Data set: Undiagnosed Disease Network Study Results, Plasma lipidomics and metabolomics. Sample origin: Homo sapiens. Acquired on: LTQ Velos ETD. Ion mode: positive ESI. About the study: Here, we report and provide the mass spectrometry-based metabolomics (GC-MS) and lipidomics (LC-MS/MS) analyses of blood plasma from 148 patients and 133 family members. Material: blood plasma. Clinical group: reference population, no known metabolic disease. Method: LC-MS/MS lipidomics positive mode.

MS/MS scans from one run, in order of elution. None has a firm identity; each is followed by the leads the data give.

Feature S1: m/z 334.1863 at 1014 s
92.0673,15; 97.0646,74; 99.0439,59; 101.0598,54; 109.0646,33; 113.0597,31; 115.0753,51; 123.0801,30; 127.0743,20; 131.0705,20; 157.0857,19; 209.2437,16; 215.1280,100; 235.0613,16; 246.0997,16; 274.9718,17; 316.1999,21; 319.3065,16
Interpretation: Ion formula probably C15H28NO7+. The call may need more than this one scan.
Annotated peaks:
m/z 215.1280 C11H19O4+
m/z 157.0857 C8H13O3+
m/z 131.0705 C6H11O3+
m/z 123.0801 C8H11O+
m/z 115.0753 C6H11O2+
m/z 113.0597 C6H9O2+
m/z 109.0646 C7H9O+
m/z 101.0598 C5H9O2+
m/z 99.0439 C5H7O2+
m/z 97.0646 C6H9O+

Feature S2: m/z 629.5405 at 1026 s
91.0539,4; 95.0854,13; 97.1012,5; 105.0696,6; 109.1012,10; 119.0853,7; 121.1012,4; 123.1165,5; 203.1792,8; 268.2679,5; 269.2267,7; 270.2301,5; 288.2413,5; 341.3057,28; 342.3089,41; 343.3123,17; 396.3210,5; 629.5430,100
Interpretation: Ion formula probably C41H71O4+. Class: Glycerolipids. The selected precursor is its M+2 isotope peak.

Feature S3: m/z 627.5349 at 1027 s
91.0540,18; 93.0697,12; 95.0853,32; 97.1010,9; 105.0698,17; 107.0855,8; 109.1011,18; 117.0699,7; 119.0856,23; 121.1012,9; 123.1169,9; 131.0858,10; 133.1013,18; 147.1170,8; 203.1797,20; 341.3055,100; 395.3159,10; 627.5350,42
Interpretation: Ion formula probably C41H71O4+.
Annotated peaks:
m/z 627.5350 precursor
m/z 395.3159 C24H43O4+
m/z 341.3055 C21H41O3+
m/z 203.1797 C15H23+
m/z 147.1170 C11H15+
m/z 133.1013 C10H13+
m/z 131.0858 C10H11+
m/z 123.1169 C9H15+
m/z 121.1012 C9H13+
m/z 119.0856 C9H11+
m/z 117.0699 C9H9+
m/z 109.1011 C8H13+
m/z 107.0855 C8H11+
m/z 105.0698 C8H9+
m/z 97.1010 C7H13+
m/z 95.0853 C7H11+
m/z 93.0697 C7H9+
m/z 91.0540 C7H7+

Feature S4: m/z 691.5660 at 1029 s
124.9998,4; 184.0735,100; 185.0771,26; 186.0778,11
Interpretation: Reads as inorganic or metal-containing ion. This scan alone may not settle the call.

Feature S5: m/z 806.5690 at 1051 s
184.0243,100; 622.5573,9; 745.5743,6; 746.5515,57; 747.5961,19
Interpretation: A weak lead: PC 38:6, C46H80NO8P, [M+H]+.
Annotated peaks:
m/z 746.5515 C44H77NO6P+ (C2H4O2 lost)
m/z 622.5573 C42H72NO2+
m/z 184.0243 C7H6NO5+

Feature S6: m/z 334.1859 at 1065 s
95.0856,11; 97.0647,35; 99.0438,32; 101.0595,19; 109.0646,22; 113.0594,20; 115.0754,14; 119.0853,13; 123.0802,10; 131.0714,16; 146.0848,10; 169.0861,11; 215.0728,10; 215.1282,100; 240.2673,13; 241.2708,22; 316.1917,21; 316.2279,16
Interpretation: Ion formula probably C15H28NO7+. The call may need more than this one scan.
Annotated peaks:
m/z 215.1282 C11H19O4+
m/z 169.0861 C9H13O3+
m/z 123.0802 C8H11O+
m/z 119.0853 C9H11+
m/z 115.0754 C6H11O2+
m/z 113.0594 C6H9O2+
m/z 109.0646 C7H9O+
m/z 101.0595 C5H9O2+
m/z 99.0438 C5H7O2+
m/z 97.0647 C6H9O+
m/z 95.0856 C7H11+

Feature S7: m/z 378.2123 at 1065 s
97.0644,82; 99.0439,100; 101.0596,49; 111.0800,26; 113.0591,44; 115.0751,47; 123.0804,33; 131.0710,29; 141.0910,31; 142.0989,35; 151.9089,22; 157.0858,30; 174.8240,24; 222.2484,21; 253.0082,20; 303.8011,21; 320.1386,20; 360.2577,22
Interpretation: Ion formula probably C17H32NO8+. This scan alone may not settle the call.
Annotated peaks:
m/z 157.0858 C8H13O3+
m/z 141.0910 C8H13O2+
m/z 131.0710 C6H11O3+
m/z 123.0804 C8H11O+
m/z 115.0751 C6H11O2+
m/z 113.0591 C6H9O2+
m/z 111.0800 C7H11O+
m/z 101.0596 C5H9O2+
m/z 99.0439 C5H7O2+
m/z 97.0644 C6H9O+

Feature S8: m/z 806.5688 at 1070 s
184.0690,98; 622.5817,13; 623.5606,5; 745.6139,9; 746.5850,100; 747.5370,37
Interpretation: C46H81NO8P+; most likely C46H80NO8P as [M+H]+. No structure assigned.

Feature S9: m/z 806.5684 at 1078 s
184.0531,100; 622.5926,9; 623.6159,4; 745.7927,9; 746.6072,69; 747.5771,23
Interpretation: Ion formula probably C46H81NO8P+.
Annotated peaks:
m/z 622.5926 C43H76NO+

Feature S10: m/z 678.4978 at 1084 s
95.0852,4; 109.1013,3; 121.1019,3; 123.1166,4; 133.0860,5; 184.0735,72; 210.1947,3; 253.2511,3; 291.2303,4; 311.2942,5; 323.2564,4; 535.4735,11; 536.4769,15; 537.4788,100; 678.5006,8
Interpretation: Ion formula probably C36H71NO8P+. The selected precursor is its M+2 isotope peak.

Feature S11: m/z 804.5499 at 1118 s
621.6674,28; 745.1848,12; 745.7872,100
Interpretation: The ion is C44H80NNaO8P+. This scan alone may not settle the call. Some main peaks are unassigned, so the spectrum may be mixed.

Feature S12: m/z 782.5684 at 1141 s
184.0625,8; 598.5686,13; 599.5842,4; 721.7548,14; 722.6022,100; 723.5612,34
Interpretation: Ion formula probably C44H81NO8P+. Some main peaks are unassigned, so the spectrum may be mixed.

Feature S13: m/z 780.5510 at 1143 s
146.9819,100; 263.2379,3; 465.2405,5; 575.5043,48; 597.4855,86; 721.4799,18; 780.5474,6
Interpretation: C42H80NNaO8P+; most likely C42H80NO8P as [M+Na]+. No structure assigned. Class: Glycerophospholipids.
Annotated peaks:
m/z 780.5474 precursor
m/z 721.4799 C39H71NaO8P+ (C3H9N lost)
m/z 575.5043 C37H67O4+
m/z 146.9819 C2H5NaO4P+

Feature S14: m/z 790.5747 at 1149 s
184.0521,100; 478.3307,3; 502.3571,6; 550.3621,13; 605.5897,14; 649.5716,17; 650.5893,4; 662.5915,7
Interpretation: Ion formula probably C46H81NO7P+. This scan alone may not settle the call.

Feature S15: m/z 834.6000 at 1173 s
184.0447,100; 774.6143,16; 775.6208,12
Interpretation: Ion formula probably C48H85NO8P+. This scan alone may not settle the call.

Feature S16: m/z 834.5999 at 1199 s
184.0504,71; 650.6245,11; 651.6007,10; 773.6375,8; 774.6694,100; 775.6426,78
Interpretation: The ion is C48H85NO8P+. This scan alone may not settle the call. Some main peaks are unassigned, so the spectrum may be mixed.

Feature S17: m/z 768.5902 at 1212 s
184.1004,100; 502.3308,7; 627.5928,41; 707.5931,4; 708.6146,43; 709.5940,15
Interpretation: Probably PC 36:2, C44H84NO8P, as [M+H-H2O]+.
Annotated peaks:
m/z 502.3308 C26H49NO6P+

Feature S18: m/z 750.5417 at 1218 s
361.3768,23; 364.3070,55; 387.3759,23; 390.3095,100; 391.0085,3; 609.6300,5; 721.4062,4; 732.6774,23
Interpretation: The ion is C43H77NO7P+. This scan alone may not settle the call.

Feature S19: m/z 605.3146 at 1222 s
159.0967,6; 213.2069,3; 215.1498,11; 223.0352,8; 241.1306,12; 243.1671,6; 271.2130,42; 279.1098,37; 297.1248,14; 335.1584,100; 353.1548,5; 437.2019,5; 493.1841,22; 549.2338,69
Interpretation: The ion is C33H51O6P2+. This scan alone may not settle the call.

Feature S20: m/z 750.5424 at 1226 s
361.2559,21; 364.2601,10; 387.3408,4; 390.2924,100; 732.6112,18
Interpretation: Ion formula probably C43H77NO7P+. This scan alone may not settle the call.
Annotated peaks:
m/z 364.2601 C18H39NO4P+

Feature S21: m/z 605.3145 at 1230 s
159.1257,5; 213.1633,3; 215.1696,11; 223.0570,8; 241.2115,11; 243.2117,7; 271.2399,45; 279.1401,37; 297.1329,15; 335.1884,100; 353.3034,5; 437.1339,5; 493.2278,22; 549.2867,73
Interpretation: The ion is C33H51O6P2+. This scan alone may not settle the call.

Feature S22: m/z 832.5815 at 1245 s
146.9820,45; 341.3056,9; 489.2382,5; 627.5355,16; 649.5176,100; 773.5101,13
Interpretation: A weak lead: PC 38:4, C46H84NO8P, [M+Na]+.
Annotated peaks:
m/z 773.5101 C43H75NaO8P+ (C3H9N lost)
m/z 627.5355 C41H71O4+
m/z 489.2382 C25H39NaO6P+
m/z 341.3056 C21H41O3+
m/z 146.9820 C2H5NaO4P+

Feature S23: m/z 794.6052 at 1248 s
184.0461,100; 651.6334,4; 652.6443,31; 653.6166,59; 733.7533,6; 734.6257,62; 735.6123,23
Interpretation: Ion formula probably C46H85NO7P+.

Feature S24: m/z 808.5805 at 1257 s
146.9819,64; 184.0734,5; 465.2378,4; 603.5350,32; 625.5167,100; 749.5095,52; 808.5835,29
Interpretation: Ion formula probably C44H84NNaO8P+. Class: Glycerophospholipids.
Annotated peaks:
m/z 808.5835 precursor
m/z 749.5095 C41H75NaO8P+ (C3H9N lost)
m/z 146.9819 C2H5NaO4P+

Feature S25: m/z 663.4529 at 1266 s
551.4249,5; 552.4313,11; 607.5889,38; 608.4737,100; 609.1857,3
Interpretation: The ion is C42H64O4P+. This scan alone may not settle the call. Some main peaks are unassigned, so the spectrum may be mixed.
